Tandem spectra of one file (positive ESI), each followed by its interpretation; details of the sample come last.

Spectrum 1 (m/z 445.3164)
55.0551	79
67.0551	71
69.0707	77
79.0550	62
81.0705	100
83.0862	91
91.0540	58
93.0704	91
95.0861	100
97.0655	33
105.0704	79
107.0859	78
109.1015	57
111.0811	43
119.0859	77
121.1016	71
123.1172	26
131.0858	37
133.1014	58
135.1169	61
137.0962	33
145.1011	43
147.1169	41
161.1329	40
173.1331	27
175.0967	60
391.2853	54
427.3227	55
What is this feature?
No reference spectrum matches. Ranked ion formulas (unconfirmed): C24H45O7+ (75% of fragment height). Top candidate: [M+H]+ of C24H44O7. Assuming C24H45O7+: fragments: 391.2853 C24H39O4+, 175.0967 C8H15O4+, 173.1331 C13H17+, 161.1329 C12H17+, 147.1169 C11H15+, 145.1011 C11H13+, 137.0962 C9H13O+, 135.1169 C10H15+, 133.1014 C10H13+, 131.0858 C10H11+, 123.1172 C9H15+, 121.1016 C9H13+, 119.0859 C9H11+, 111.0811 C7H11O+, 109.1015 C8H13+, 107.0859 C8H11+, 105.0704 C8H9+, 97.0655 C6H9O+, 95.0861 C7H11+, 93.0704 C7H9+, 91.0540 C7H7+, 83.0862 C6H11+, 81.0705 C6H9+, 79.0550 C6H7+, 69.0707 C5H9+, 67.0551 C5H7+, 55.0551 C4H7+. Precursor loses 3 H2O to 391.2853. CE 27.5.

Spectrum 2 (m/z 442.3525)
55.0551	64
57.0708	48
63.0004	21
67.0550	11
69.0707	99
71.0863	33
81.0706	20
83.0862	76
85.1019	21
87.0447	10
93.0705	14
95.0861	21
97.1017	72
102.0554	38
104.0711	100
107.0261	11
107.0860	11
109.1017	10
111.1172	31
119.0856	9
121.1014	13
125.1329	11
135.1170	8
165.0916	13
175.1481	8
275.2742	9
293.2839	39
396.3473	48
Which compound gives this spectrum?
Likely formula C25H47NO5 ([M+H]+, ion C25H48NO5+). (p = 0.85). CE 27.5.
Fragment ions: 396.3473: C24H46NO3+ (loss of CH2O2); 293.2839: C20H37O+; 275.2742: C20H35+; 175.1481: C13H19+; 165.0916: C10H13O2+; 135.1170: C10H15+; 125.1329: C9H17+; 121.1014: C9H13+; 119.0856: C9H11+; 111.1172: C8H15+; 109.1017: C8H13+; 107.0860: C8H11+; 104.0711: C4H10NO2+; 102.0554: C4H8NO2+; 97.1017: C7H13+; 95.0861: C7H11+; 93.0705: C7H9+; 87.0447: C4H7O2+; 85.1019: C6H13+; 83.0862: C6H11+; 81.0706: C6H9+; 71.0863: C5H11+; 69.0707: C5H9+; 67.0550: C5H7+; 57.0708: C4H9+; 55.0551: C4H7+

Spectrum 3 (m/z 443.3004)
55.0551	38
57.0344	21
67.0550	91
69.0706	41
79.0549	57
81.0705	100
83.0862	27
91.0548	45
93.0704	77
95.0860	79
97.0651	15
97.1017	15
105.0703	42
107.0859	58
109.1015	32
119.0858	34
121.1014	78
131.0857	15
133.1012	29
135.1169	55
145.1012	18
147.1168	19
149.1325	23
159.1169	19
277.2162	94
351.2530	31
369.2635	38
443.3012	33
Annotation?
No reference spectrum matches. No confident formula. Small ions: 159.1169 C12H15+, 149.1325 C11H17+, 147.1168 C11H15+, 145.1012 C11H13+, 135.1169 C10H15+, 133.1012 C10H13+, 131.0857 C10H11+, 121.1014 C9H13+, 119.0858 C9H11+, 109.1015 C8H13+, 107.0859 C8H11+, 105.0703 C8H9+, 97.1017 C7H13+, 97.0651 C6H9O+, 95.0860 C7H11+, 93.0704 C7H9+, 91.0548 C7H7+, 81.0705 C6H9+, 79.0549 C6H7+. Possible markers: 91.0548 (benzyl or tropylium). CE 27.5.

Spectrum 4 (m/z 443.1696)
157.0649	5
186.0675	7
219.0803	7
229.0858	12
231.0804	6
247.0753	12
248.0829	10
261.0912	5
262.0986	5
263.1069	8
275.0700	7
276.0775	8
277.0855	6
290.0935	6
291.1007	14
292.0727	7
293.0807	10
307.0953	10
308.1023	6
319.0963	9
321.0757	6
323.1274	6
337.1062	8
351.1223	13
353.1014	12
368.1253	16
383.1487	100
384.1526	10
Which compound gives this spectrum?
Likely formula C24H26O8 ([M+H]+, ion C24H27O8+). (p = 0.71). CE 27.5.
Fragment ions: 383.1487: C22H23O6+ (loss of C2H4O2); 368.1253: C21H20O6+•; 353.1014: C20H17O6+ (loss of C4H10O2); 351.1223: C21H19O5+ (loss of C3H8O3); 323.1274: C20H19O4+; 293.0807: C18H13O4+; 277.0855: C18H13O3+; 263.1069: C18H15O2+; 261.0912: C18H13O2+; 247.0753: C17H11O2+; 231.0804: C17H11O+; 229.0858: C14H13O3+; 219.0803: C16H11O+; 157.0649: C11H9O+

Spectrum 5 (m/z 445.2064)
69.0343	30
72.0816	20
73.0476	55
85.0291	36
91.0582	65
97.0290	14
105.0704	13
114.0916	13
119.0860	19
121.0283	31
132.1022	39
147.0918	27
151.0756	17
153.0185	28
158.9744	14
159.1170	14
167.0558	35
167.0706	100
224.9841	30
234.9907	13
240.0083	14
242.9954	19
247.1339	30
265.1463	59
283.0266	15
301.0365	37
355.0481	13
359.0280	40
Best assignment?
Best ion formula, uncertain: C21H33O10+. CE 27.5.

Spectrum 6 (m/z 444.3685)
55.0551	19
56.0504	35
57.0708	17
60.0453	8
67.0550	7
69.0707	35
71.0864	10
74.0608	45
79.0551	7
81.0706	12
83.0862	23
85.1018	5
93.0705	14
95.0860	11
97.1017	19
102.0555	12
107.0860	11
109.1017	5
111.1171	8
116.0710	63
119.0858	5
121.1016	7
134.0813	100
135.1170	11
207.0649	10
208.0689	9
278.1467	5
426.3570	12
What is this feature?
Likely formula C25H49NO5 ([M+H]+, ion C25H50NO5+). (p = 0.70). CE 27.5.
Fragment ions: 426.3570: C25H48NO4+ (loss of H2O); 135.1170: C10H15+; 134.0813: C5H12NO3+; 121.1016: C9H13+; 119.0858: C9H11+; 116.0710: C5H10NO2+; 111.1171: C8H15+; 109.1017: C8H13+; 107.0860: C8H11+; 102.0555: C4H8NO2+; 97.1017: C7H13+; 95.0860: C7H11+; 93.0705: C7H9+; 85.1018: C6H13+; 83.0862: C6H11+; 81.0706: C6H9+; 79.0551: C6H7+; 74.0608: C3H8NO+; 71.0864: C5H11+; 69.0707: C5H9+; 67.0550: C5H7+; 60.0453: C2H6NO+; 57.0708: C4H9+; 56.0504: C3H6N+; 55.0551: C4H7+

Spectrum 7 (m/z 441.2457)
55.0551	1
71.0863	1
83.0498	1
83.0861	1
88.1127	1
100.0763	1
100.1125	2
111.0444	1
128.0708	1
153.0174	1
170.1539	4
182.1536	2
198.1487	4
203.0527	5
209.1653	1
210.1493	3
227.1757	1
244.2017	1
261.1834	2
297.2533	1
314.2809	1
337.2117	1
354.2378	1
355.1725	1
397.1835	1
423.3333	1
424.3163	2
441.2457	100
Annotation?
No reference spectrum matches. No confident formula. Precursor loses C6H12O6 to 261.1834. Small ions: 170.1539 C10H20NO+, 128.0708 C6H10NO2+, 111.0444 C6H7O2+, 100.1125 C6H14N+, 100.0763 C5H10NO+, 88.1127 C5H14N+, 83.0861 C6H11+, 83.0498 C5H7O+. CE 27.5.

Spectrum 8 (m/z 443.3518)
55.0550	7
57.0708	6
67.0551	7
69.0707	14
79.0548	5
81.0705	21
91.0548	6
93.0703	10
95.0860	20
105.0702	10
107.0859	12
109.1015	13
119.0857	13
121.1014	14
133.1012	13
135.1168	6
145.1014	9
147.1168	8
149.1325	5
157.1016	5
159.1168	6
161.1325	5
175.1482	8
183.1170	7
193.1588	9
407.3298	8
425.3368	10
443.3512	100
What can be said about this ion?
Likely formula C29H46O3 ([M+H]+, ion C29H47O3+). (p = 0.73). CE 27.5.
Fragment ions: 443.3512: C29H47O3+ (precursor); 193.1588: C13H21O+; 183.1170: C14H15+; 175.1482: C13H19+; 161.1325: C12H17+; 159.1168: C12H15+; 157.1016: C12H13+; 149.1325: C11H17+; 147.1168: C11H15+; 145.1014: C11H13+; 135.1168: C10H15+; 133.1012: C10H13+; 121.1014: C9H13+; 119.0857: C9H11+; 109.1015: C8H13+; 107.0859: C8H11+; 105.0702: C8H9+; 95.0860: C7H11+; 93.0703: C7H9+; 91.0548: C7H7+; 81.0705: C6H9+; 79.0548: C6H7+; 69.0707: C5H9+; 67.0551: C5H7+; 57.0708: C4H9+; 55.0550: C4H7+

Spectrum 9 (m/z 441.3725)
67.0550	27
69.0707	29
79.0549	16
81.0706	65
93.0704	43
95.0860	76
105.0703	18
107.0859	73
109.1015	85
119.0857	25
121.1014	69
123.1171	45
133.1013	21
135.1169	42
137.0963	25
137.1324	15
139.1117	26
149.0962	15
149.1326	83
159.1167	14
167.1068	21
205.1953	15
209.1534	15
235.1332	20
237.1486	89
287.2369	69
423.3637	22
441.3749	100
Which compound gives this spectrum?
Likely formula C30H48O2 ([M+H]+, ion C30H49O2+). Class: Prenol lipids. (p = 0.86). CE 27.5.
Fragment ions: 441.3749: C30H49O2+ (precursor); 423.3637: C30H47O+ (loss of H2O); 287.2369: C20H31O+; 209.1534: C13H21O2+; 205.1953: C15H25+; 167.1068: C10H15O2+; 159.1167: C12H15+; 149.1326: C11H17+; 149.0962: C10H13O+; 139.1117: C9H15O+; 137.1324: C10H17+; 137.0963: C9H13O+; 135.1169: C10H15+; 133.1013: C10H13+; 123.1171: C9H15+; 121.1014: C9H13+; 119.0857: C9H11+; 109.1015: C8H13+; 107.0859: C8H11+; 105.0703: C8H9+; 95.0860: C7H11+; 93.0704: C7H9+; 81.0706: C6H9+; 79.0549: C6H7+; 69.0707: C5H9+; 67.0550: C5H7+

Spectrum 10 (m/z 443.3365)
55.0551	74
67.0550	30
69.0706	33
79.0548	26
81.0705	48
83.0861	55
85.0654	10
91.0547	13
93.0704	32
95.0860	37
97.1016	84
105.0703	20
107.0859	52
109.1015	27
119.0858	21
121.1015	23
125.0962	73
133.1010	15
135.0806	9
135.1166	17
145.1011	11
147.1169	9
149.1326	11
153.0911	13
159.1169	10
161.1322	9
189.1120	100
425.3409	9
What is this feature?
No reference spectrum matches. No confident formula. Small ions: 161.1322 C12H17+, 159.1169 C12H15+, 149.1326 C11H17+, 147.1169 C11H15+, 145.1011 C11H13+, 135.1166 C10H15+, 135.0806 C9H11O+, 133.1010 C10H13+, 125.0962 C8H13O+, 121.1015 C9H13+, 119.0858 C9H11+, 109.1015 C8H13+, 107.0859 C8H11+, 105.0703 C8H9+, 97.1016 C7H13+, 95.0860 C7H11+, 93.0704 C7H9+, 91.0547 C7H7+, 85.0654 C5H9O+, 83.0861 C6H11+, 81.0705 C6H9+, 79.0548 C6H7+. CE 27.5.

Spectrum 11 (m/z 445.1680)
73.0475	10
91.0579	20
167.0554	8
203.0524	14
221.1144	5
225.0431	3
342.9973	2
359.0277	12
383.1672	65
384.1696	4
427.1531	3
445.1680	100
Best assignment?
Best ion formula, uncertain: C18H30NaO11+. (p = 0.51). CE 27.5.
Fragment ions: 445.1680: C18H30NaO11+ (precursor); 383.1672: C17H28NaO8+ (loss of CH2O3); 221.1144: C11H18NaO3+; 203.0524: C6H12NaO6+; 167.0554: C5H11O6+

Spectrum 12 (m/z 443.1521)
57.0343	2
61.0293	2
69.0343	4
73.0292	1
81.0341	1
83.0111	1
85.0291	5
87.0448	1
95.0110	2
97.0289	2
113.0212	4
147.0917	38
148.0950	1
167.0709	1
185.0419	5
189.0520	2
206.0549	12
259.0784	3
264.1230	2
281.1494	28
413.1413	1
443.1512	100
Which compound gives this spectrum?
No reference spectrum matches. Ranked ion formulas (unconfirmed): C16H23N6O9+ (80% of fragment height). Small ions: 147.0917 C9H11N2+, 97.0289 C5H5O2+, 85.0291 C4H5O2+. CE 27.5.

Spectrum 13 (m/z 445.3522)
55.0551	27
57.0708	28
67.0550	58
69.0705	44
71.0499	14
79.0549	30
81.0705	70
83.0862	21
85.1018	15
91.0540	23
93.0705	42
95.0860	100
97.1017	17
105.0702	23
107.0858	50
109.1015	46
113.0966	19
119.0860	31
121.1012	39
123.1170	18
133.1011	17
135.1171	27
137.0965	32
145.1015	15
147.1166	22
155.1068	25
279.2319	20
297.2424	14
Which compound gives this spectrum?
Likely formula C25H48O6 ([M+H]+, ion C25H49O6+). (p = 0.83). CE 27.5.
Fragment ions: 297.2424: C18H33O3+; 155.1068: C9H15O2+; 147.1166: C11H15+; 145.1015: C11H13+; 137.0965: C9H13O+; 135.1171: C10H15+; 133.1011: C10H13+; 123.1170: C9H15+; 121.1012: C9H13+; 119.0860: C9H11+; 113.0966: C7H13O+; 109.1015: C8H13+; 107.0858: C8H11+; 105.0702: C8H9+; 97.1017: C7H13+; 95.0860: C7H11+; 93.0705: C7H9+; 91.0540: C7H7+; 85.1018: C6H13+; 83.0862: C6H11+; 81.0705: C6H9+; 79.0549: C6H7+; 71.0499: C4H7O+; 69.0705: C5H9+; 67.0550: C5H7+; 57.0708: C4H9+; 55.0551: C4H7+

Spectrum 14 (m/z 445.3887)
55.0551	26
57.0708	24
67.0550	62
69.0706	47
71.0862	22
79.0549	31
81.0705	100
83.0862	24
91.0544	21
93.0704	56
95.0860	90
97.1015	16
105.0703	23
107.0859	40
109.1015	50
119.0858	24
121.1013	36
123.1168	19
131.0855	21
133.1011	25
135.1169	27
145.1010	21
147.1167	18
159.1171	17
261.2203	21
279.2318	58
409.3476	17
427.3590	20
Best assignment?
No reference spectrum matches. No confident formula. Small ions: 159.1171 C12H15+, 147.1167 C11H15+, 145.1010 C11H13+, 135.1169 C10H15+, 133.1011 C10H13+, 131.0855 C10H11+, 123.1168 C9H15+, 121.1013 C9H13+, 119.0858 C9H11+, 109.1015 C8H13+, 107.0859 C8H11+, 105.0703 C8H9+, 97.1015 C7H13+, 95.0860 C7H11+, 93.0704 C7H9+, 91.0544 C7H7+, 83.0862 C6H11+, 81.0705 C6H9+, 79.0549 C6H7+. Possible markers: 91.0544 (benzyl or tropylium). CE 27.5.

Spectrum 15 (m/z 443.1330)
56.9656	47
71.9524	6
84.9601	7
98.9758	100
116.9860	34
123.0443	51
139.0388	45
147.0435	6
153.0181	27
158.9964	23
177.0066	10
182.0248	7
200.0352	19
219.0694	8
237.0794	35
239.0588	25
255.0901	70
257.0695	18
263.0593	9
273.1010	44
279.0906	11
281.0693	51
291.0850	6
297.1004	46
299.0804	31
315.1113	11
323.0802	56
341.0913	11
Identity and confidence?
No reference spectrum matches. No confident formula. Small ions: 139.0388 C7H7O3+, 123.0443 C7H7O2+. CE 27.5.

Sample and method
Organism listed for the study: Callistemon rigidus
Mass spectrometer: Q Exactive
Study: Reference metabolome of Callistemon rigidus, several tissues, redundant spectra removed
